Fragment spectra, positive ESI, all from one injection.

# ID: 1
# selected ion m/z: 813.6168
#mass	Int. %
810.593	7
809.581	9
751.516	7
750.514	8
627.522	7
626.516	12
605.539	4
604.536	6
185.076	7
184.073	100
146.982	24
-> A weak lead: PC 38:3, C46H86NO8P, [M+H]+. The selected precursor is its M+1 isotope peak. (p = 0.56). Observed at 553 s.

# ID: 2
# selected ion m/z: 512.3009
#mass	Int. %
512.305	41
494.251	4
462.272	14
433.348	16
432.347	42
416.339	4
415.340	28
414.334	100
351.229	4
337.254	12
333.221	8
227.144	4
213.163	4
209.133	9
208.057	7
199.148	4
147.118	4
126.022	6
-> Neutral losses: SO3 to 432.347. Candidate ion formulas, none certain: C27H46NO6S+ (score 0.26, explains 91%). Observed at 222 s.

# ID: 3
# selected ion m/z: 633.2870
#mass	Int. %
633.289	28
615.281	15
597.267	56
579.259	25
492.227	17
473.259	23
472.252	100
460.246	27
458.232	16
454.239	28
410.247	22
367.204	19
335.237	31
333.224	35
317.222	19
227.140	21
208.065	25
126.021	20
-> Neutral losses: H2O to 615.281, 2 H2O to 597.267, 3 H2O to 579.259. Observed at 196 s.

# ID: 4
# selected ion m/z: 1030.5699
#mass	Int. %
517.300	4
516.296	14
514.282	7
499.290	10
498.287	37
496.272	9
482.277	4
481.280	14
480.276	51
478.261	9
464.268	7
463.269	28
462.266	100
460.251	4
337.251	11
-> Best ion formula, uncertain: C50H80N9O14+. This ion alone may not settle the call. (p = 0.63). Observed at 232 s.

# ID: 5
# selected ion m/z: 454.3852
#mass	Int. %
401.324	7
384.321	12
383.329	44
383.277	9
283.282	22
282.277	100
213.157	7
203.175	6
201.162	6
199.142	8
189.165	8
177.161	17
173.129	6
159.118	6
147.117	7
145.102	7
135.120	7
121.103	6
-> Best ion formula, uncertain: C27H52NO4+. This scan alone may not settle the call. (p = 0.71). Observed at 357 s.
Peak formulas, by exact mass: 145.102 C11H13+; 147.117 C11H15+; 159.118 C12H15+; 189.165 C14H21+; 201.162 C15H21+; 282.277 C18H36NO+; 383.329 C27H43O+ loss of H9NO3

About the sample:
Source given for the study: animalia
MS platform: maXis
Preparation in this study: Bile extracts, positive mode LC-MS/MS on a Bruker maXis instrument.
Material: bile
Method: positive mode LC-MS/MS, maXis
Study: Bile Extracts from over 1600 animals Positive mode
Keywords: Bile Acids, Animals, Bile Salts
